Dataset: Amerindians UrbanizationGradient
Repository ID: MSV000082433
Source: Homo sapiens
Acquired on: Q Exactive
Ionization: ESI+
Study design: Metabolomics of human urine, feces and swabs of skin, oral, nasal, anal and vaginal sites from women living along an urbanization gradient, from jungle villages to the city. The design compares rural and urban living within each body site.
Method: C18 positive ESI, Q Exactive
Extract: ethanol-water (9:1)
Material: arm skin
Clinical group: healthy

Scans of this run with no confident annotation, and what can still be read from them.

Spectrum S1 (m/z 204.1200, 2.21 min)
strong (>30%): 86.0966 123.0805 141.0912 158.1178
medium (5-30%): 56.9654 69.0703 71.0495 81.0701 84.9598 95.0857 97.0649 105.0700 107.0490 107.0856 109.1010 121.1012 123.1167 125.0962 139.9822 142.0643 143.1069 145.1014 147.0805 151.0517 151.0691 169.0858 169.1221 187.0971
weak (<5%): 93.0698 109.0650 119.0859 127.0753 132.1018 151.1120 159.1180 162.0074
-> Low-mass fragments fit 143.1069 C8H15O2+.

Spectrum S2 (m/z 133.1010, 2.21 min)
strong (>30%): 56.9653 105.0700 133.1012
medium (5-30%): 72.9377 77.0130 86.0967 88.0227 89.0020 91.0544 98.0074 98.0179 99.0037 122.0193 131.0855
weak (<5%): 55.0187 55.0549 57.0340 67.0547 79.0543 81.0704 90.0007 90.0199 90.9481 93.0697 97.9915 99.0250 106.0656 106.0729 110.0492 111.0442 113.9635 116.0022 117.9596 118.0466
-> Neutral losses: C2H4 to 105.0700, C3H6 to 91.0544. Low-mass fragments fit 131.0855 C10H11+, 105.0700 C8H9+, 91.0544 C7H7+. Often a marker: 91.0544 (benzyl or tropylium); isomers are possible.

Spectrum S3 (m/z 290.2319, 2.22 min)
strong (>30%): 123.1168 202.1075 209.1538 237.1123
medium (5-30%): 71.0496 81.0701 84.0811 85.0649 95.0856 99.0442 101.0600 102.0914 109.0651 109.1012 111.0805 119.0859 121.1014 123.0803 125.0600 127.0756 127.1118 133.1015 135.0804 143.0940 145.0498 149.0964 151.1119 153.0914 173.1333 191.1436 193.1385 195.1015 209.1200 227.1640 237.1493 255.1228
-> Tentative composition C15H32NO4+. Estimated probability 0.61.
Peak formulas, by exact mass: 71.0496 = C4H7O+; 81.0701 = C6H9+; 85.0649 = C5H9O+; 95.0856 = C7H11+; 99.0442 = C5H7O2+; 101.0600 = C5H9O2+; 109.0651 = C7H9O+; 109.1012 = C8H13+; 111.0805 = C7H11O+; 119.0859 = C9H11+; 123.1168 = C9H15+; 125.0600 = C7H9O2+; 127.0756 = C7H11O2+; 127.1118 = C8H15O+; 135.0804 = C9H11O+; 145.0498 = C6H9O4+; 149.0964 = C10H13O+; 151.1119 = C10H15O+; 153.0914 = C9H13O2+; 173.1333 = C13H17+; 191.1436 = C13H19O+ (loss of C2H13NO3); 209.1538 = C13H21O2+ (loss of C2H11NO2); 227.1640 = C13H23O3+ (loss of C2H9NO)

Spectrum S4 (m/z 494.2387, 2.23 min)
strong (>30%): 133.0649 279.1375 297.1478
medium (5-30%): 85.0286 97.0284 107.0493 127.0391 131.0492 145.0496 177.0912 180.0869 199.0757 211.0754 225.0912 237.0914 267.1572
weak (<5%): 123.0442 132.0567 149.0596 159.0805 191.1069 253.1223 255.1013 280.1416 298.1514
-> Ion C25H36NO9+, likely [M+NH4]+ of C25H32O9; structure open. Estimated probability 0.98.
Peak formulas, by exact mass: 85.0286 = C4H5O2+; 97.0284 = C5H5O2+; 107.0493 = C7H7O+; 127.0391 = C6H7O3+; 131.0492 = C9H7O+; 133.0649 = C9H9O+; 145.0496 = C6H9O4+; 177.0912 = C11H13O2+; 180.0869 = C6H14NO5+; 199.0757 = C13H11O2+; 211.0754 = C14H11O2+; 225.0912 = C15H13O2+; 237.0914 = C16H13O2+; 253.1223 = C17H17O2+; 297.1478 = C19H21O3+
Structure candidates for C25H32O9 [M+NH4]+, most likely first: OCC1OC(Oc2ccc3cc2Oc2ccc(cc2)CCC(O)CC(O)CC3)C(O)C(O)C1O (in silico) 0.10; not listed 0.90

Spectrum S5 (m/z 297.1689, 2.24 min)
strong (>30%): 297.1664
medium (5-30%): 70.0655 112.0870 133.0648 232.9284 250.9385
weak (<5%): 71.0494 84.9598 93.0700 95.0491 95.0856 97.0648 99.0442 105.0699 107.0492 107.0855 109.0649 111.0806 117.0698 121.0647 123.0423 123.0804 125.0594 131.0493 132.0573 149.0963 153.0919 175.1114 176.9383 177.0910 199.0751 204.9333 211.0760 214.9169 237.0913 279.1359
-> Low-mass fragments fit 153.0919 C9H13O2+, 149.0963 C10H13O+, 117.0698 C9H9+, 107.0855 C8H11+, 105.0699 C8H9+, 95.0856 C7H11+, 93.0700 C7H9+, 71.0494 C4H7O+, 70.0655 C4H8N+. Often a marker: 70.0655 (proline immonium); isomers are possible.

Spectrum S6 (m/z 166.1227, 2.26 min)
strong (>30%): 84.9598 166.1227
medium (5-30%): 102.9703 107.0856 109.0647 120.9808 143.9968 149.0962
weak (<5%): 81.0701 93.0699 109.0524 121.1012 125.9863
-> Composition C10H16NO+; not identified further. Much of the strong signal is not assigned to this ion.

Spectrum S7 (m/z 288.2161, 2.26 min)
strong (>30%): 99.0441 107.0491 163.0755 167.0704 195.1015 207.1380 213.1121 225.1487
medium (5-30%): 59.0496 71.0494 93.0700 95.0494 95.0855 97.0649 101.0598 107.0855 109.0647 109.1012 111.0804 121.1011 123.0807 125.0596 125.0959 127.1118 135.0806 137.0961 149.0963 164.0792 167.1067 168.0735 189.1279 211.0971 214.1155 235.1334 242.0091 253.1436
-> Ion C15H30NO4+, likely [M+NH4]+ of C15H26O4; structure open. A better scan would help confirm this. Estimated probability 0.75.
Peak formulas, by exact mass: 59.0496 = C3H7O+; 71.0494 = C4H7O+; 93.0700 = C7H9+; 95.0494 = C6H7O+; 95.0855 = C7H11+; 97.0649 = C6H9O+; 99.0441 = C5H7O2+; 101.0598 = C5H9O2+; 107.0491 = C7H7O+; 107.0855 = C8H11+; 109.0647 = C7H9O+; 109.1012 = C8H13+; 111.0804 = C7H11O+; 125.0596 = C7H9O2+; 127.1118 = C8H15O+; 135.0806 = C9H11O+; 137.0961 = C9H13O+; 149.0963 = C10H13O+; 189.1279 = C13H17O+ (loss of C2H13NO3); 207.1380 = C13H19O2+ (loss of C2H11NO2); 225.1487 = C13H21O3+ (loss of C2H9NO)

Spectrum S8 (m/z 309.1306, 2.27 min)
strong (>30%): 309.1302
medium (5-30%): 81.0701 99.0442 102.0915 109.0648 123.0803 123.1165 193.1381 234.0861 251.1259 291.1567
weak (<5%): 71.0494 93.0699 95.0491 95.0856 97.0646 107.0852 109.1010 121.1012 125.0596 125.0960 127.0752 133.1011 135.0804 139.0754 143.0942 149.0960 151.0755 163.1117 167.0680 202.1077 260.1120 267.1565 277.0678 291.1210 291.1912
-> Ion C14H22NaO6+, likely [M+Na]+ of C14H22O6; structure open. Estimated probability 0.78.
Peak formulas, by exact mass: 71.0494 = C4H7O+; 81.0701 = C6H9+; 93.0699 = C7H9+; 95.0491 = C6H7O+; 95.0856 = C7H11+; 97.0646 = C6H9O+; 99.0442 = C5H7O2+; 107.0852 = C8H11+; 109.0648 = C7H9O+; 109.1010 = C8H13+; 123.1165 = C9H15+; 125.0596 = C7H9O2+; 127.0752 = C7H11O2+; 135.0804 = C9H11O+; 139.0754 = C8H11O2+; 149.0960 = C10H13O+; 151.0755 = C9H11O2+; 163.1117 = C11H15O+; 167.0680 = C7H12NaO3+; 234.0861 = C11H15NaO4+•; 251.1259 = C12H20NaO4+ (loss of C2H2O2); 291.1210 = C14H20NaO5+ (loss of H2O); 309.1302 = C14H22NaO6+ precursor

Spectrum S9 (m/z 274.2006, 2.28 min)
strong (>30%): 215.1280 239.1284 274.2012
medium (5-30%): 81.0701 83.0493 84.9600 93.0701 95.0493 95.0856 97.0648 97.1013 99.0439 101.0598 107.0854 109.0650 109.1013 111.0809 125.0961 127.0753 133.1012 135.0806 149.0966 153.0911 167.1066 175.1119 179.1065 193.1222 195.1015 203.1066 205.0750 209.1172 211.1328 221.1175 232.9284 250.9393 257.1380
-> Ion C14H28NO4+, likely [M]+ of C14H28NO4; structure open. Estimated probability 0.80.
Peak formulas, by exact mass: 81.0701 = C6H9+; 83.0493 = C5H7O+; 93.0701 = C7H9+; 95.0493 = C6H7O+; 95.0856 = C7H11+; 97.0648 = C6H9O+; 97.1013 = C7H13+; 99.0439 = C5H7O2+; 101.0598 = C5H9O2+; 107.0854 = C8H11+; 109.0650 = C7H9O+; 109.1013 = C8H13+; 111.0809 = C7H11O+; 127.0753 = C7H11O2+; 135.0806 = C9H11O+; 149.0966 = C10H13O+; 175.1119 = C12H15O+ (loss of C2H13NO3); 179.1065 = C11H15O2+ (loss of C3H13NO2); 193.1222 = C12H17O2+ (loss of C2H11NO2); 211.1328 = C12H19O3+ (loss of C2H9NO); 215.1280 = C11H19O4+ (loss of C3H9N); 274.2012 = C14H28NO4+ precursor
Structure candidates for C14H28NO4 [M]+, most likely first: 2-(8-carboxyoctanoyloxy)ethyl-trimethylazanium, C[N+](C)(C)CCOC(=O)CCCCCCCC(=O)O (in silico) 0.11; not listed 0.89

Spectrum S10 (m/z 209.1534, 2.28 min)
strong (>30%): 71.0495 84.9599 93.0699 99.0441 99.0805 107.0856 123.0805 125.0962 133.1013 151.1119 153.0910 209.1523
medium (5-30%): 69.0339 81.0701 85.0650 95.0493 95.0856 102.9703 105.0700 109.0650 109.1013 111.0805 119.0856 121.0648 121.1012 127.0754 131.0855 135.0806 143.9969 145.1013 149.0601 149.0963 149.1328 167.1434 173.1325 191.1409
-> Ion C13H21O2+, likely [M+H]+ of C13H20O2; structure open. Estimated probability 0.78.
Peak formulas, by exact mass: 69.0339 = C4H5O+; 71.0495 = C4H7O+; 81.0701 = C6H9+; 85.0650 = C5H9O+; 93.0699 = C7H9+; 95.0493 = C6H7O+; 95.0856 = C7H11+; 99.0441 = C5H7O2+; 99.0805 = C6H11O+; 105.0700 = C8H9+; 107.0856 = C8H11+; 109.0650 = C7H9O+; 109.1013 = C8H13+; 111.0805 = C7H11O+ (loss of C6H10O); 119.0856 = C9H11+ (loss of C4H10O2); 121.0648 = C8H9O+ (loss of C5H12O); 127.0754 = C7H11O2+ (loss of C6H10); 131.0855 = C10H11+ (loss of C3H10O2); 135.0806 = C9H11O+ (loss of C4H10O); 145.1013 = C11H13+ (loss of C2H8O2); 149.0963 = C10H13O+ (loss of C3H8O); 149.1328 = C11H17+ (loss of C2H4O2); 151.1119 = C10H15O+ (loss of C3H6O); 153.0910 = C9H13O2+ (loss of C4H8); 167.1434 = C11H19O+ (loss of C2H2O); 173.1325 = C13H17+ (loss of 2 H2O); 209.1523 = C13H21O2+ precursor
Structure candidates for C13H20O2 [M+H]+, most likely first: CC(=O)C=CC12OC1(C)CCCC2(C)C 0.09; 3,5,5-trimethyl-4-(3-oxobutyl)cyclohex-2-en-1-one, CC(=O)CCC1C(C)=CC(=O)CC1(C)C 0.09; not listed 0.82

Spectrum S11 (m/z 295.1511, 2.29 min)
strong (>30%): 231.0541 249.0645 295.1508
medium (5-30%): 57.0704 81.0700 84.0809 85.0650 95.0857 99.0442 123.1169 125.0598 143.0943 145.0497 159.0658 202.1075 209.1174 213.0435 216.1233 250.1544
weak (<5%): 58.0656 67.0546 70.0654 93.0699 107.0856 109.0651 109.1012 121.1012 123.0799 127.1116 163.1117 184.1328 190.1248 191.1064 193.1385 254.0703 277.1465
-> Tentative composition C14H24NaO5+. A better scan would help confirm this. Much of the strong signal is not assigned to this ion.

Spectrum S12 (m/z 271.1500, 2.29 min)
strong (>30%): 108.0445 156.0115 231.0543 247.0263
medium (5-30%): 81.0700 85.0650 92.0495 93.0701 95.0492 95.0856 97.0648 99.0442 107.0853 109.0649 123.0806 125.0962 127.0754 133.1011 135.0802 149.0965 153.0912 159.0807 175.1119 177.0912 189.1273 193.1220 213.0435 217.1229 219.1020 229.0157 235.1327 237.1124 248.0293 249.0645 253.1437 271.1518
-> Low-mass fragments fit 107.0853 C8H11+, 95.0856 C7H11+, 93.0701 C7H9+, 85.0650 C5H9O+, 81.0700 C6H9+.

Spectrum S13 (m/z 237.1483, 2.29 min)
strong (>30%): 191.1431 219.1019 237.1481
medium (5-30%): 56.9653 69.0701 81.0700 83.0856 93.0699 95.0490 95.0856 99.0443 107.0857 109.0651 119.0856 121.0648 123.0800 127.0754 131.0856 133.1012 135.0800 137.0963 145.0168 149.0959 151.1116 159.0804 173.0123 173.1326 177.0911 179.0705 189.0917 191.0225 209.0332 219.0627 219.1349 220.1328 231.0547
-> Composition C14H21O3+; not identified further. Estimated probability 0.99.
Peak formulas, by exact mass: 69.0701 = C5H9+; 81.0700 = C6H9+; 83.0856 = C6H11+; 93.0699 = C7H9+; 95.0490 = C6H7O+; 95.0856 = C7H11+; 99.0443 = C5H7O2+; 107.0857 = C8H11+; 109.0651 = C7H9O+; 119.0856 = C9H11+; 121.0648 = C8H9O+; 127.0754 = C7H11O2+; 131.0856 = C10H11+; 135.0800 = C9H11O+; 137.0963 = C9H13O+; 149.0959 = C10H13O+ (loss of C4H8O2); 151.1116 = C10H15O+ (loss of C4H6O2); 159.0804 = C11H11O+ (loss of C3H10O2); 173.1326 = C13H17+ (loss of CH2O2 + H2O); 177.0911 = C11H13O2+ (loss of C3H8O); 179.0705 = C10H11O3+ (loss of C4H10); 189.0917 = C12H13O2+ (loss of C2H8O); 191.1431 = C13H19O+ (loss of CH2O2); 237.1481 = C14H21O3+ precursor

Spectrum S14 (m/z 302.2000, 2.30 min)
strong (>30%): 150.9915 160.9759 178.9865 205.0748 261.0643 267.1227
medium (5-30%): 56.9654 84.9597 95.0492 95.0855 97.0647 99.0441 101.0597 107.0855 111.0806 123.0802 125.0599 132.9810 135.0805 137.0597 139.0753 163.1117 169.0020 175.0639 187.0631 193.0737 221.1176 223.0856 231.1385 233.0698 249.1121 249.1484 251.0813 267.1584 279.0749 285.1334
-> Low-mass fragments fit 107.0855 C8H11+, 95.0855 C7H11+.

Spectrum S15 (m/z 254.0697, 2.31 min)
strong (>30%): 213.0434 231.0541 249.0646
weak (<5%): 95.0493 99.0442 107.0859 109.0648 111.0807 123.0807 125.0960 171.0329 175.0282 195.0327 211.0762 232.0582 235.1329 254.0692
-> Likely metal adduct ion. Estimated probability 0.54.

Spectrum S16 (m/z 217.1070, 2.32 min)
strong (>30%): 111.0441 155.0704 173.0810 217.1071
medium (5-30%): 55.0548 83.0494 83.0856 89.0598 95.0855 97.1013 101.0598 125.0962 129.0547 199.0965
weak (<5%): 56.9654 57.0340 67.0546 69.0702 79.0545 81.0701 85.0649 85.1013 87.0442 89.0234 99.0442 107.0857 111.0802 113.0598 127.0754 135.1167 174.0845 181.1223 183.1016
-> [M+H]+ of C10H16O5; best candidate, uncertain: Lactone G (AA-DEG), O=C1CCCCC(=O)OCCOCCO1. Estimated probability 0.61.
Peak formulas, by exact mass: 55.0548 = C4H7+; 83.0494 = C5H7O+; 83.0856 = C6H11+; 85.0649 = C5H9O+; 89.0598 = C4H9O2+; 95.0855 = C7H11+; 97.1013 = C7H13+; 101.0598 = C5H9O2+; 107.0857 = C8H11+; 111.0441 = C6H7O2+; 127.0754 = C7H11O2+ (loss of C3H6O3); 129.0547 = C6H9O3+ (loss of C4H8O2); 155.0704 = C8H11O3+ (loss of C2H6O2); 173.0810 = C8H13O4+ (loss of C2H4O); 199.0965 = C10H15O4+ (loss of H2O); 217.1071 = C10H17O5+ precursor
Structure candidates for C10H16O5 [M+H]+, most likely first: Lactone G (AA-DEG), O=C1CCCCC(=O)OCCOCCO1 0.61; not listed 0.39
